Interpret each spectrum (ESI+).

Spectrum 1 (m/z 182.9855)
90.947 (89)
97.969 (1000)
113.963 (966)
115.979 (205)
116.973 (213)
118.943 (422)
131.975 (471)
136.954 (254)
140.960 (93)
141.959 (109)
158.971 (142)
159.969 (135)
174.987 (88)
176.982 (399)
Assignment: Reads as inorganic or metal-containing ion. (p = 0.80). RT 750 s.

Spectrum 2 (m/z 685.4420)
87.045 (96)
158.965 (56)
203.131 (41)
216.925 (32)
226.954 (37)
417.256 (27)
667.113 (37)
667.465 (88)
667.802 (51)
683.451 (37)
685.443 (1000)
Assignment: Tentative composition C42H63NaO4P+. Another ion of the same compound would help confirm this. RT 699 s.

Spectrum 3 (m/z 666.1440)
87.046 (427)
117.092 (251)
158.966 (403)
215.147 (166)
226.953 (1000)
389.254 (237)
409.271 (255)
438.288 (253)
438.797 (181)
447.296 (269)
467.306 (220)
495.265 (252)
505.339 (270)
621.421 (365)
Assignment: Fragments with one fitting formula: 117.092 C6H13O2+, 87.046 C4H7O2+. No confident formula. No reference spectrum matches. RT 696 s.

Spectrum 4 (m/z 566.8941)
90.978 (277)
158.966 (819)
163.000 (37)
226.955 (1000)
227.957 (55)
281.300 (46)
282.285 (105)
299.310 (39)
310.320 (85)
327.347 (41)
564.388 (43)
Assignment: Reads as inorganic or metal-containing ion. (p = 0.80). RT 672 s.

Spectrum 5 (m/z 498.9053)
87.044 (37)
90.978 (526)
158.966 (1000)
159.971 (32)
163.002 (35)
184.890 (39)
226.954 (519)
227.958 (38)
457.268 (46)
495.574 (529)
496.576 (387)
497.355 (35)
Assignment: Reads as inorganic or metal-containing ion. (p = 0.80). RT 696 s.

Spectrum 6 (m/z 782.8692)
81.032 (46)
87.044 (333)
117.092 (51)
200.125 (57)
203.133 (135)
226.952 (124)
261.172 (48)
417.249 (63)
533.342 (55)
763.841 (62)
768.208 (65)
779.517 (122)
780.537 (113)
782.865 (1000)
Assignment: Fragments with one fitting formula: 117.092 C6H13O2+, 87.044 C4H7O2+. No confident formula. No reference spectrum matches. RT 701 s.

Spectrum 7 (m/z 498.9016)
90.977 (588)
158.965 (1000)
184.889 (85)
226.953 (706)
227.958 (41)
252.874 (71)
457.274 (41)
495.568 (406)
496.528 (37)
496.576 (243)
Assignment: Reads as inorganic or metal-containing ion. (p = 0.80). RT 728 s.

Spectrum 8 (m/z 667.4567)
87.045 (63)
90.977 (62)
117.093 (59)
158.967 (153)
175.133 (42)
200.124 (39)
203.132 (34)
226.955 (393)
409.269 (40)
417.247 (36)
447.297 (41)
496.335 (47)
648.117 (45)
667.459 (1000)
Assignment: Fragments with one fitting formula: 117.093 C6H13O2+, 87.045 C4H7O2+. No confident formula. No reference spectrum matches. RT 686 s.

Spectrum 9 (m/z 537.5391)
281.299 (145)
282.282 (1000) C18H36NO+
283.285 (239)
299.309 (188) C18H39N2O+
300.313 (46)
537.544 (26)
Assignment: [M+H]+ of C34H68N2O2; a weak lead is N-[2-(hexadecanoylamino)ethyl]hexadecanamide, CCCCCCCCCCCCCCCC(=O)NCCNC(=O)CCCCCCCCCCCCCCC or something close to it. (p = 0.68). RT 705 s.
Chance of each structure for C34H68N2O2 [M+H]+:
- N-[2-(hexadecanoylamino)ethyl]hexadecanamide, CCCCCCCCCCCCCCCC(=O)NCCNC(=O)CCCCCCCCCCCCCCC 68%
- other 32%

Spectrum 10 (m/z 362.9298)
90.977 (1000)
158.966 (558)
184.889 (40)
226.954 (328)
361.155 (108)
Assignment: Reads as inorganic or metal-containing ion. (p = 0.80). RT 714 s.

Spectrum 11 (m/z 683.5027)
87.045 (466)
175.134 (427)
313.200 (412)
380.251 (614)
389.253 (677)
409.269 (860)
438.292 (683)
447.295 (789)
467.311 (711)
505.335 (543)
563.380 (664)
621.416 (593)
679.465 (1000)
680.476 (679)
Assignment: Fragments with one fitting formula: 87.045 C4H7O2+. No confident formula. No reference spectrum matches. RT 714 s.

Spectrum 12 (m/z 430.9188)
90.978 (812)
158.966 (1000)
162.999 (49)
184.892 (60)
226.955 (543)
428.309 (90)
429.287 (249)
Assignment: Likely salt cluster ion: C6H6O12Na7+. (p = 0.84). RT 678 s.

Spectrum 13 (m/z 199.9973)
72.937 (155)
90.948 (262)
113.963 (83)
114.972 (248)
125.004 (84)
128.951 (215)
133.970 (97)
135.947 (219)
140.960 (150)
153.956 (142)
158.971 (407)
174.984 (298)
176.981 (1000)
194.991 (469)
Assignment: Reads as inorganic or metal-containing ion. (p = 0.80). RT 745 s.

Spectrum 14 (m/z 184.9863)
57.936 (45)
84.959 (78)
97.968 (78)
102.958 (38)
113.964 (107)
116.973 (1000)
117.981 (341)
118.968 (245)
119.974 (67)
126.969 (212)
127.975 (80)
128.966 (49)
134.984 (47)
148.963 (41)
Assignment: Reads as inorganic or metal-containing ion. (p = 0.80). RT 737 s.

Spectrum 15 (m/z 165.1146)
66.033 (162) C4H4N+ (C4H9N3 lost)
83.060 (80) C4H7N2+ (C4H6N2 lost)
107.061 (1000) C6H7N2+ (C2H6N2 lost)
108.070 (43)
124.087 (636) C6H10N3+ (C2H3N lost)
148.080 (64)
Assignment: Tentative composition C8H13N4+. (p = 0.72). RT 733 s.

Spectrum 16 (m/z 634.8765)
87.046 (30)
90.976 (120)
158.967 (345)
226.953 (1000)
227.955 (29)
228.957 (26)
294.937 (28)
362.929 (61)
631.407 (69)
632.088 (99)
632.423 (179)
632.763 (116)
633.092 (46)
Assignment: Reads as inorganic or metal-containing ion. (p = 0.80). RT 723 s.

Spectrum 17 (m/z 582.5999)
90.978 (68)
158.964 (89)
184.888 (30)
226.956 (132)
243.943 (72)
281.300 (221)
282.282 (1000) C18H36NO+
283.284 (149)
299.307 (583) C18H39N2O+
300.311 (123)
537.538 (219) C34H69N2O2+ (C2H7N lost)
538.545 (101)
559.374 (69)
Assignment: Likely N-[2-(hexadecanoylamino)ethyl]octadecanamide, CCCCCCCCCCCCCCCCCC(=O)NCCNC(=O)CCCCCCCCCCCCCCC or a close isomer (C36H72N2O2, [M+NH4]+). (p = 0.72). RT 705 s.
Chance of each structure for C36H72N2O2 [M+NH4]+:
- N-[2-(hexadecanoylamino)ethyl]octadecanamide, CCCCCCCCCCCCCCCCCC(=O)NCCNC(=O)CCCCCCCCCCCCCCC 72%
- other 28%

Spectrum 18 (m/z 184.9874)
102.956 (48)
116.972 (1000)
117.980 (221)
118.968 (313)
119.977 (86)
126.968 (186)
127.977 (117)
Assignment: Reads as inorganic or metal-containing ion. (p = 0.80). RT 710 s.

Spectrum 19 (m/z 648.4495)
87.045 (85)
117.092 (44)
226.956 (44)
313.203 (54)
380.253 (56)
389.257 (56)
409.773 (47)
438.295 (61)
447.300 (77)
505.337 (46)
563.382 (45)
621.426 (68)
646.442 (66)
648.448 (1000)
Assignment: Fragments with one fitting formula: 117.092 C6H13O2+, 87.045 C4H7O2+. No confident formula. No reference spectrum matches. RT 676 s.

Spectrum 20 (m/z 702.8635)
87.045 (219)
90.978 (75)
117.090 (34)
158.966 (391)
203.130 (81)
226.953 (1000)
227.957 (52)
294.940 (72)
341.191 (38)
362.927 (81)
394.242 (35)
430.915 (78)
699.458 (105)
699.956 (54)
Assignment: Likely salt cluster ion: C7H14O21P2Na9+. (p = 0.82). RT 717 s.

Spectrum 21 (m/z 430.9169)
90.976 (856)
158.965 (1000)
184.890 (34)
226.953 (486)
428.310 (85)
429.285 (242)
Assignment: Likely salt cluster ion: C6H6O12Na7+. (p = 0.84). RT 710 s.

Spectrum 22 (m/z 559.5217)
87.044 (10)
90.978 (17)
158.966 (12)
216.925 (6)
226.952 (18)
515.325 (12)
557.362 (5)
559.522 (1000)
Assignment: The ion is C34H68N2NaO2+. Another ion of the same compound would help confirm this. RT 704 s.

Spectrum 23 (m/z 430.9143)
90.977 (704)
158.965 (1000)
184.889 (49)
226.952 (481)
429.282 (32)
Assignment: Reads as inorganic or metal-containing ion. (p = 0.80). RT 733 s.

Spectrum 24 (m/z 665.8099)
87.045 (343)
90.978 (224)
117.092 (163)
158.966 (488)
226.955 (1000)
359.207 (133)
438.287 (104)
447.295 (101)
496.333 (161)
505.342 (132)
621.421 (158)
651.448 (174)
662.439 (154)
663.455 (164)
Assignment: Reads as inorganic or metal-containing ion. A better scan would help confirm this. (p = 0.73). RT 686 s.

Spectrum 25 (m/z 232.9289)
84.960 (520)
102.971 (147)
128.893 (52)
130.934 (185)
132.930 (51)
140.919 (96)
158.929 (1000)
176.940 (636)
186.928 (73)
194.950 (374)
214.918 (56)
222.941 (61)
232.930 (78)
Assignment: Reads as inorganic or metal-containing ion. (p = 0.80). RT 738 s.

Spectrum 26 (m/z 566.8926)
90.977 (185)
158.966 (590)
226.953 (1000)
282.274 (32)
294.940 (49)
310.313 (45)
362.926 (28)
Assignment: Reads as inorganic or metal-containing ion. (p = 0.80). RT 706 s.

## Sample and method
Source: Mus musculus
Mass spectrometer: maXis
Study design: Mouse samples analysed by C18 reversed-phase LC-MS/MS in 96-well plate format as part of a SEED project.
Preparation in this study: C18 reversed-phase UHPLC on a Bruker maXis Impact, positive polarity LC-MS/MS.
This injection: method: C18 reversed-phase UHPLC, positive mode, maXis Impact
Title: SEED - select analysis files
